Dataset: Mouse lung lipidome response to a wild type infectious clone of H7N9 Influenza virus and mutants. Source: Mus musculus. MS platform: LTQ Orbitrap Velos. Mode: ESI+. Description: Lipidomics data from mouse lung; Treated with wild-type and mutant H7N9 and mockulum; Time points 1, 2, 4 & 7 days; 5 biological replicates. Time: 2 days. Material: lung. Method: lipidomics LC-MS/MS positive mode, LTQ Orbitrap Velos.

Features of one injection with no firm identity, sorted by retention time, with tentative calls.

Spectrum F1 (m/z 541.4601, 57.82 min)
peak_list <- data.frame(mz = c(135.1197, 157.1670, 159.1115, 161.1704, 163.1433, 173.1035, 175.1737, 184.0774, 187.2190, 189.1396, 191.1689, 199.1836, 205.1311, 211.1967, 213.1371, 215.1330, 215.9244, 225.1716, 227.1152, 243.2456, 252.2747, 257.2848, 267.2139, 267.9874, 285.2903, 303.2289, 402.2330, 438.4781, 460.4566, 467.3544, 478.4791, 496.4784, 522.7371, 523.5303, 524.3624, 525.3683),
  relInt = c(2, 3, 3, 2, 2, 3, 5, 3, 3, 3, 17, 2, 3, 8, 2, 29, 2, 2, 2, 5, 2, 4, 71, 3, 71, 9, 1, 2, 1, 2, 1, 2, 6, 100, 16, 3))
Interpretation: Composition C36H61O3+; not identified further. A better scan would help confirm this. Much of the strong signal is not assigned to this ion.

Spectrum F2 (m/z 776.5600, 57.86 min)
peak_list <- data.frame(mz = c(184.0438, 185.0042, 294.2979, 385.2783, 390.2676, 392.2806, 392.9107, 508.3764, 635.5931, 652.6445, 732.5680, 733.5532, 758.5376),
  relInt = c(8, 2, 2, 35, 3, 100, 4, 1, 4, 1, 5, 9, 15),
  assignment = c(NA, NA, NA, "C28H35N+•", NA, "C23H38NO4+", NA, NA, NA, NA, "C44H79NO5P+ loss of CO2", "C44H78O6P+ loss of HNCO", NA))
Interpretation: Tentative composition C45H79NO7P+. (p = 0.78)

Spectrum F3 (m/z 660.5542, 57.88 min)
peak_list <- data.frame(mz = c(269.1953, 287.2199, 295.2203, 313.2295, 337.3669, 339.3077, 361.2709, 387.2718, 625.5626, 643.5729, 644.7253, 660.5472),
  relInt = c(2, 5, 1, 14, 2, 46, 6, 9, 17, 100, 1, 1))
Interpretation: Composition C41H74NO5+; not identified further. A better scan would help confirm this. Much of the strong signal is not assigned to this ion.

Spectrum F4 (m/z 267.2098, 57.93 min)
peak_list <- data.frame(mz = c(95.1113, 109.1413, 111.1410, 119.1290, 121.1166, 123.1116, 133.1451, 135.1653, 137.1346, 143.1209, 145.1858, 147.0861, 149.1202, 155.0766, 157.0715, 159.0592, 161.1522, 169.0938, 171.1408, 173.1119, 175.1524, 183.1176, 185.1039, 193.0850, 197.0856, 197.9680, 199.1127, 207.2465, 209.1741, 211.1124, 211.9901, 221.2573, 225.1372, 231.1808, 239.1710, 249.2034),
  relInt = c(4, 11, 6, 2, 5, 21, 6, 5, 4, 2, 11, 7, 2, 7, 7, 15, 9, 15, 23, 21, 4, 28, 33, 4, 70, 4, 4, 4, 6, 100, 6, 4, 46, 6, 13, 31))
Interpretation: Composition C20H27+; not identified further. A better scan would help confirm this. Much of the strong signal is not assigned to this ion.

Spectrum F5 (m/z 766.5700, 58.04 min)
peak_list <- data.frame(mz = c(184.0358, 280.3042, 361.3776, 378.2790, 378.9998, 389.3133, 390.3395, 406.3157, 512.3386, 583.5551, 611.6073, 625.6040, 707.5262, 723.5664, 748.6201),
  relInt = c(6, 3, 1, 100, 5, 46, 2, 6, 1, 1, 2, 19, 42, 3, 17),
  assignment = c(NA, NA, NA, "C26H36NO+", NA, NA, NA, NA, NA, NA, NA, NA, "C41H74NO6P+•", NA, NA))
Interpretation: Tentative composition C44H81NO7P+. A better scan would help confirm this. (p = 0.72)

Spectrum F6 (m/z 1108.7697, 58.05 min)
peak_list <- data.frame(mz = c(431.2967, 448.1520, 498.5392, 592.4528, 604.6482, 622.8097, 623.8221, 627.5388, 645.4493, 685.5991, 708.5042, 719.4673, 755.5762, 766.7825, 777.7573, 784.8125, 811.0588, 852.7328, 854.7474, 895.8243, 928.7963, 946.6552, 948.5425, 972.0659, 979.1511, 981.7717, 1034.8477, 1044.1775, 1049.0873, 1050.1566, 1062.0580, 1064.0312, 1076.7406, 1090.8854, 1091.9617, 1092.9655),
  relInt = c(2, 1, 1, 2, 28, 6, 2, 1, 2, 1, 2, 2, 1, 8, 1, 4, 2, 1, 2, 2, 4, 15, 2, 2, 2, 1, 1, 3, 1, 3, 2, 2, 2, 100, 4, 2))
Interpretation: Tentative composition C58H110NO18+. A better scan would help confirm this. Much of the strong signal is not assigned to this ion.

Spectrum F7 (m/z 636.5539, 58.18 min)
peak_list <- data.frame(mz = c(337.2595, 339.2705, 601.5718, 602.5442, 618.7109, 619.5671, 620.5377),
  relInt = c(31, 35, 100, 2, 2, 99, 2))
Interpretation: Composition C39H74NO5+; not identified further. A better scan would help confirm this. Much of the strong signal is not assigned to this ion.

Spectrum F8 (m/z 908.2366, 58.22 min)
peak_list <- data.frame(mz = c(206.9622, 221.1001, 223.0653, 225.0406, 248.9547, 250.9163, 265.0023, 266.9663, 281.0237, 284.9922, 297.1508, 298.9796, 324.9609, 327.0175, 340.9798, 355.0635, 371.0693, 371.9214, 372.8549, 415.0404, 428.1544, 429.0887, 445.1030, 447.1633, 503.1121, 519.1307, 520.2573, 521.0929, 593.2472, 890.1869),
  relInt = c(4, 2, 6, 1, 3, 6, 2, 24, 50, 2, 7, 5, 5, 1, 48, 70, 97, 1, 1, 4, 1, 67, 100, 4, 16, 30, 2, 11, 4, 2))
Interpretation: Reads as siloxane background ion. A better scan would help confirm this. (p = 0.93)

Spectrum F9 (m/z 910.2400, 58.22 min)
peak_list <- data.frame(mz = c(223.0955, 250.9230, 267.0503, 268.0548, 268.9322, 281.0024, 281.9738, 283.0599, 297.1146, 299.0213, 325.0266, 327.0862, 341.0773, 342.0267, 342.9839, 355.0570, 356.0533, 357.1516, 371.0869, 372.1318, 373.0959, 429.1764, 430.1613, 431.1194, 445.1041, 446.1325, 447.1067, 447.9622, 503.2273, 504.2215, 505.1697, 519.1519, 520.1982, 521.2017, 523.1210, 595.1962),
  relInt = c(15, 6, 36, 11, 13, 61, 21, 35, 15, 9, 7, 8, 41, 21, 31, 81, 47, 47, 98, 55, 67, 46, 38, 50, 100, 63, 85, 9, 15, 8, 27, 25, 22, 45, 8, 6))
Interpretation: Reads as siloxane background ion. A better scan would help confirm this. (p = 0.93)

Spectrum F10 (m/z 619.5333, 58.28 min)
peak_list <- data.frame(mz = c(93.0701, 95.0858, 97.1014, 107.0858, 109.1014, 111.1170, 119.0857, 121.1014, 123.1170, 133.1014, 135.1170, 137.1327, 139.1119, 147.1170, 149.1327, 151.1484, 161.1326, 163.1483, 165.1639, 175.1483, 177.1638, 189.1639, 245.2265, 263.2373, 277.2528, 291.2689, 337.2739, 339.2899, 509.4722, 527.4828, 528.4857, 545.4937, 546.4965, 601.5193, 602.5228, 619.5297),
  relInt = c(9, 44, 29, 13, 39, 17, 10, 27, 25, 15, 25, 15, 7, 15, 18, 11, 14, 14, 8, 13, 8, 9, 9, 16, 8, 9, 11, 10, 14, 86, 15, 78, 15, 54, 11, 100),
  assignment = c("C7H9+", "C7H11+", "C7H13+", "C8H11+", "C8H13+", "C8H15+", "C9H11+", "C9H13+", "C9H15+", "C10H13+", "C10H15+", "C10H17+", "C9H15O+", "C11H15+", "C11H17+", "C11H19+", "C12H17+", "C12H19+", "C12H21+", "C13H19+", "C13H21+", "C14H21+", "C18H29+", "C18H31O+", "C19H33O+", "C20H35O+", "C21H37O3+", "C21H39O3+", "C36H61O+", "C36H63O2+ loss of C3H8O3", NA, "C36H65O3+ loss of C3H6O2", NA, "C39H69O4+ loss of H2O", NA, "C39H71O5+ (precursor)"))
Interpretation: Likely formula C39H70O5 ([M+H]+, ion C39H71O5+). (p = 0.84)

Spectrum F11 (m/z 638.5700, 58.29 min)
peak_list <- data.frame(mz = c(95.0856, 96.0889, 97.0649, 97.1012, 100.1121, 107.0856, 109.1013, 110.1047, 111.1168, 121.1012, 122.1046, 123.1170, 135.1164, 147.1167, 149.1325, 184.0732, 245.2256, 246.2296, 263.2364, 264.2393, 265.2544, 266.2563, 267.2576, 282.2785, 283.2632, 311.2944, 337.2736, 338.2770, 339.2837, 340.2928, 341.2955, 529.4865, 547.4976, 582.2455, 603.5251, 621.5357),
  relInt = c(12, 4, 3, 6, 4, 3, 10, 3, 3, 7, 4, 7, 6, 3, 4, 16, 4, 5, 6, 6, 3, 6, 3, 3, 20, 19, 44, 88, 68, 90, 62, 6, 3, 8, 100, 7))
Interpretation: Composition C39H76NO5+; not identified further.

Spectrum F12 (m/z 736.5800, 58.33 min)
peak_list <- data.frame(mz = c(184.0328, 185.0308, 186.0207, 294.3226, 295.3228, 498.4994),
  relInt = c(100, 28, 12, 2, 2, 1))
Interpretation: Tentative composition C40H83NO8P+. A better scan would help confirm this.

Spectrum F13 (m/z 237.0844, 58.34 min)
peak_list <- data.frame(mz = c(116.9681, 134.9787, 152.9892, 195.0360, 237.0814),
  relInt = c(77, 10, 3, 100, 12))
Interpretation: Reads as calcium adduct ion (CaC8H21O3S+). (p = 0.93)

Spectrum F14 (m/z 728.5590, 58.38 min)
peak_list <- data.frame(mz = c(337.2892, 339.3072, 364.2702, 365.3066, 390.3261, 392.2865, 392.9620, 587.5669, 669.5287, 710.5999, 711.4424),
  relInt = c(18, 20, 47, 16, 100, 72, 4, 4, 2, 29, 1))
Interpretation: Tentative composition C41H79NO7P+.

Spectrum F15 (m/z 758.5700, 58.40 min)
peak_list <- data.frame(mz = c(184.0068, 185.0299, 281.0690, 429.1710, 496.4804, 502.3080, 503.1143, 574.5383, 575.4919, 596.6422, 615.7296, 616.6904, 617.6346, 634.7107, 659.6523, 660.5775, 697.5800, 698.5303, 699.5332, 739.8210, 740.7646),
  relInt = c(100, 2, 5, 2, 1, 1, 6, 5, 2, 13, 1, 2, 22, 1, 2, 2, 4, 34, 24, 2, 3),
  assignment = c(NA, NA, NA, NA, NA, NA, NA, "C34H72NO5+", NA, NA, NA, NA, NA, NA, NA, NA, NA, NA, "C40H76O7P+ loss of C2H5NO", NA, NA))
Interpretation: Tentative composition C42H81NO8P+. A better scan would help confirm this. (p = 0.69)

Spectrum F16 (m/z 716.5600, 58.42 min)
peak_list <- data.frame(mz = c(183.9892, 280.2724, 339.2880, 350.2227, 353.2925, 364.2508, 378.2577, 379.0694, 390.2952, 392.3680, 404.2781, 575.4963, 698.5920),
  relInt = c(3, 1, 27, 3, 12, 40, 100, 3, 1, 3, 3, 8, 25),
  assignment = c(NA, NA, "C21H39O3+", NA, NA, NA, NA, NA, NA, NA, NA, NA, NA))
Interpretation: Tentative composition C40H79NO7P+. Class: Glycerophospholipids. (p = 0.79)
